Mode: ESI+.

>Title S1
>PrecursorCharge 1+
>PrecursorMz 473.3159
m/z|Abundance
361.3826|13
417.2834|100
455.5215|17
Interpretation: Best ion formula, uncertain: C29H46O3P+. This scan alone may not settle the call. Much of the strong signal is not assigned to this ion. Observed at 35.5 min.

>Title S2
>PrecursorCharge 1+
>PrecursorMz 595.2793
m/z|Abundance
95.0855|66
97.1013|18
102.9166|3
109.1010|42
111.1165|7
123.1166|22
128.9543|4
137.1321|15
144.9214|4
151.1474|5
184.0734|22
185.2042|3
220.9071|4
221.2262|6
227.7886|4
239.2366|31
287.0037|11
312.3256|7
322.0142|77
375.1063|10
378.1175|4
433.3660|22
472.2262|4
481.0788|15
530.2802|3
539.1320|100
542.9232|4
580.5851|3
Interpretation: Fragments with one fitting formula: 151.1474 C11H19+, 137.1321 C10H17+, 123.1166 C9H15+, 111.1165 C8H15+, 109.1010 C8H13+, 97.1013 C7H13+, 95.0855 C7H11+. No formula scored well. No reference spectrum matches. Observed at 35.7 min.

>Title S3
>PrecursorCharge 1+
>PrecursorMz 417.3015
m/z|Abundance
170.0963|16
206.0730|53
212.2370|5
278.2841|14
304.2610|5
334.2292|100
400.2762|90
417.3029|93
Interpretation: Precursor loses NH3 to 400.2762. Fragments with one fitting formula: 170.0963 C12H12N+. Candidate ion formulas, none certain: C26H42ClN2+ 0.36. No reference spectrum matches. Observed at 34.0 min.

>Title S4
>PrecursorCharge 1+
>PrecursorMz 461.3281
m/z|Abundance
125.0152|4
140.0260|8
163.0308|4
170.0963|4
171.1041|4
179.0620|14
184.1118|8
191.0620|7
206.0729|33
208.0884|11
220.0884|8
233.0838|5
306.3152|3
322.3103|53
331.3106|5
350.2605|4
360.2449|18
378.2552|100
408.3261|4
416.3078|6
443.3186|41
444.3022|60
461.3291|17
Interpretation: Precursor loses NH3 to 444.3022, H2O to 443.3186. Candidate ion formulas, none certain: C28H46ClN2O+ 0.37. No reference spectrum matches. Observed at 35.8 min.

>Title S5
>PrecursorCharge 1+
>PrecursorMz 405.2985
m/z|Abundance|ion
93.0701|7|C7H9+
95.0856|11|C7H11+
97.0648|9|C6H9O+
97.1012|6|C7H13+
107.0855|6|C8H11+
109.1009|10|C8H13+
119.0849|3|
121.1011|12|C9H13+
123.1162|5|C9H15+
125.0159|5|
127.0119|5|
128.9531|7|
135.1168|12|C10H15+
140.0257|19|
141.0286|4|
142.0230|14|
149.0230|100|C8H5O3+
163.1483|3|
208.0695|14|
264.2693|5|
322.2097|15|
388.2558|16|
Interpretation: Composition C25H41O4+; not identified further. This scan alone may not settle the call. Confidence 0.94. Observed at 34.4 min.

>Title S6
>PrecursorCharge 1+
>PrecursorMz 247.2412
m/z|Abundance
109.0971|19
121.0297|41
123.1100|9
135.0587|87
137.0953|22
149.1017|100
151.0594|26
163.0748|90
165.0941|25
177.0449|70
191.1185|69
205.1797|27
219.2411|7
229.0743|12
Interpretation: Composition C18H31+; not identified further. This scan alone may not settle the call. Much of the strong signal is not assigned to this ion. Observed at 33.4 min.

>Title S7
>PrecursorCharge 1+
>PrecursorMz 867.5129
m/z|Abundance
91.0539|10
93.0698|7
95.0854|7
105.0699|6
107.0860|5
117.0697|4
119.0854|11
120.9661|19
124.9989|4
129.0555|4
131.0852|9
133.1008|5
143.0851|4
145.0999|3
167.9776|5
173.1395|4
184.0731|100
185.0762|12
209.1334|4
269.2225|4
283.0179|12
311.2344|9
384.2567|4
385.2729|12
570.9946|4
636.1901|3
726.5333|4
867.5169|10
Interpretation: Fragments with one fitting formula: 133.1008 C10H13+, 131.0852 C10H11+, 119.0854 C9H11+, 107.0860 C8H11+, 105.0699 C8H9+, 95.0854 C7H11+, 93.0698 C7H9+, 91.0539 C7H7+. No formula scored well. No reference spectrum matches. Observed at 35.4 min.

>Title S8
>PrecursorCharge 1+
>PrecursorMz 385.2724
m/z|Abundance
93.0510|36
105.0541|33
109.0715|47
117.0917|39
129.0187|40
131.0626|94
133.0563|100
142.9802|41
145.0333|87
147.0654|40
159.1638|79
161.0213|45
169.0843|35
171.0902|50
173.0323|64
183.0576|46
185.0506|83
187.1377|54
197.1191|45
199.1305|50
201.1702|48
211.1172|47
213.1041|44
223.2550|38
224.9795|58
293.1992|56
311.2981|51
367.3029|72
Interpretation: Composition C25H37O3+; not identified further. This scan alone may not settle the call. Much of the strong signal is not assigned to this ion. Observed at 34.4 min.

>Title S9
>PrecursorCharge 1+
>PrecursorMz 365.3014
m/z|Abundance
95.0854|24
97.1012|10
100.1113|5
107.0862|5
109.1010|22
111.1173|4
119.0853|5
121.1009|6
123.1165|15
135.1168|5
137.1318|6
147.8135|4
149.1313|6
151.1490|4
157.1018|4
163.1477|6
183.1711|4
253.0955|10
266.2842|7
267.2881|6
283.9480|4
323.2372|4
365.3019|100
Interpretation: Fragments with one fitting formula: 163.1477 C12H19+, 157.1018 C12H13+, 137.1318 C10H17+, 135.1168 C10H15+, 123.1165 C9H15+, 121.1009 C9H13+, 119.0853 C9H11+, 111.1173 C8H15+, 109.1010 C8H13+, 107.0862 C8H11+, 100.1113 C6H14N+, 97.1012 C7H13+, 95.0854 C7H11+. No formula scored well. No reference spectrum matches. Observed at 34.8 min.

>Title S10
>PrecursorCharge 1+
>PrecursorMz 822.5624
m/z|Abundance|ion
184.0730|100|C5H15NO4P+
185.0769|14|
682.5060|7|C42H68NO6+ (loss of C4H13O3P)
Interpretation: Probably PC 38:6;O, C46H80NO9P, as [M+H]+. Confidence 0.87. Observed at 33.6 min.

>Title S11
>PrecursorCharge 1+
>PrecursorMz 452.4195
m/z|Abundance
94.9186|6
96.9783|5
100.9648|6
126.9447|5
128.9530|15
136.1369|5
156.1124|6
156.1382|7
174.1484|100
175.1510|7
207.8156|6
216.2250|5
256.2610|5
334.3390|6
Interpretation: Fragments with one fitting formula: 156.1382 C9H18NO+, 156.1124 C7H14N3O+. Candidate ion formulas, none certain: C27H54N3O2+ 0.09. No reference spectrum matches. Observed at 33.7 min.

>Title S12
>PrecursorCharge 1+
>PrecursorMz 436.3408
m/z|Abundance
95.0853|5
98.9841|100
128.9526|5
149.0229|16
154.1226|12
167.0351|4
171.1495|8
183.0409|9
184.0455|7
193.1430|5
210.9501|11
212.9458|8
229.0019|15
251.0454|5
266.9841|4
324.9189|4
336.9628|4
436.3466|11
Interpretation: Best ion formula, uncertain: C26H46NO4+. This scan alone may not settle the call. Much of the strong signal is not assigned to this ion. Observed at 35.7 min.

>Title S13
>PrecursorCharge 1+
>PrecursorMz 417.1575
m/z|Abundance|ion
91.0543|1|C7H7+
117.0098|2|
133.1011|1|C10H13+
147.0203|3|C5H8O3P+
147.1166|13|C11H15+
159.0204|1|C6H8O3P+
159.0801|1|C11H11O+
161.1323|1|C12H17+
165.0309|3|
189.1635|2|C14H21+
210.9917|1|C5H9O5P2+
215.0832|1|C10H16O3P+
215.1426|3|C15H19O+
223.0516|4|C11H12O3P+ (loss of C8H19O3P)
229.0022|18|C5H11O6P2+ (loss of C14H20)
241.0624|1|
271.2054|1|
279.1140|4|C15H20O3P+ (loss of C4H11O3P)
305.0335|5|C11H15O6P2+ (loss of C8H16)
361.0958|10|C15H23O6P2+ (loss of C4H8)
361.1924|2|
417.1586|100|C19H31O6P2+ (precursor)
Interpretation: Ion C19H31O6P2+, likely [M+H]+ of C19H30O6P2; structure open. Confidence 0.81. Observed at 35.6 min.
Ranked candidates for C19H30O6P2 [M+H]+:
50% CC(C)(C)c1ccc(OP2OCC3(COP(O)OC3)CO2)c(C(C)(C)C)c1
50% none of these

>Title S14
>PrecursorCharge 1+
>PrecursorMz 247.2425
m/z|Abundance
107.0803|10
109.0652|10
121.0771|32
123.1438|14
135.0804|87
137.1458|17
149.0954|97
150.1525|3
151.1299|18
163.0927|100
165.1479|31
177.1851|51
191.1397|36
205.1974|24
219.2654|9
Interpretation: Composition C18H31+; not identified further. This scan alone may not settle the call. Much of the strong signal is not assigned to this ion. Observed at 34.5 min.

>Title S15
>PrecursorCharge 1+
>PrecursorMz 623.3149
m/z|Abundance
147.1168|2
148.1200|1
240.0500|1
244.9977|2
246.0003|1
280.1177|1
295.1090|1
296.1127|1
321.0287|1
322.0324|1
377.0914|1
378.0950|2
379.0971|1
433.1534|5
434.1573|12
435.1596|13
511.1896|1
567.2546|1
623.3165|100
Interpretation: Best ion formula, uncertain: C33H51O7P2+. What was isolated is the M+2 isotope of that ion. Observed at 34.9 min.

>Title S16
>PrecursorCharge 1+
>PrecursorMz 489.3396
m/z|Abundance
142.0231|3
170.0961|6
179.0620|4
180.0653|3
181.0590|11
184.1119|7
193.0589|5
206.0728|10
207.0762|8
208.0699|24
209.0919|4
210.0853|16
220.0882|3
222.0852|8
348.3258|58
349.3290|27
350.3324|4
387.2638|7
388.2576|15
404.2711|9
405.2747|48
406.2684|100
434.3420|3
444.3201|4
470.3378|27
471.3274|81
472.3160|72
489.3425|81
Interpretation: Precursor loses NH3 to 472.3160. Fragments with one fitting formula: 170.0961 C12H12N+. No formula scored well. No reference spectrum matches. Observed at 34.4 min.

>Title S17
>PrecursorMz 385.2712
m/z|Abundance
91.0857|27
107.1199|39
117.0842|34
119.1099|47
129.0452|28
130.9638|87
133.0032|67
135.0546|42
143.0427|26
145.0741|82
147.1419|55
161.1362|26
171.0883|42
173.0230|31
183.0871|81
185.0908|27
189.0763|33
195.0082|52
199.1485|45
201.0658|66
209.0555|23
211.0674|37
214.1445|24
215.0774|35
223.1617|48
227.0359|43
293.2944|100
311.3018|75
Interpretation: Composition C25H37O3+; not identified further. This scan alone may not settle the call. Much of the strong signal is not assigned to this ion. Observed at 35.4 min.

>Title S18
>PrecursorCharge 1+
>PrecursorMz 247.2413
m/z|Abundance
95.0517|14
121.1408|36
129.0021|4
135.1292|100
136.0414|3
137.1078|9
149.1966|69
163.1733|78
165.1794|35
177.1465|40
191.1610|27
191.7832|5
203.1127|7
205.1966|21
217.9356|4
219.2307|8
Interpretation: Composition C18H31+; not identified further. This scan alone may not settle the call. Much of the strong signal is not assigned to this ion. Observed at 36.2 min.

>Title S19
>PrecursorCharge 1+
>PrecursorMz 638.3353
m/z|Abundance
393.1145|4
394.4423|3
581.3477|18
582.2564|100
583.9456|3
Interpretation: Best ion formula, uncertain: C33H54NO7P2+. Another ion of the same compound would help confirm this. Much of the strong signal is not assigned to this ion. Observed at 34.7 min.

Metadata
Organism or sample type: Mus musculus
Mass spectrometer: LTQ Orbitrap Velos
Extract: MPLEx chloroform/methanol, lipid phase
Material: brain cortex
Strain: C57BL/6J
Treatment: mock (PBS)
Method: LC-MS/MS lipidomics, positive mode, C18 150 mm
Time: 1 days
Study: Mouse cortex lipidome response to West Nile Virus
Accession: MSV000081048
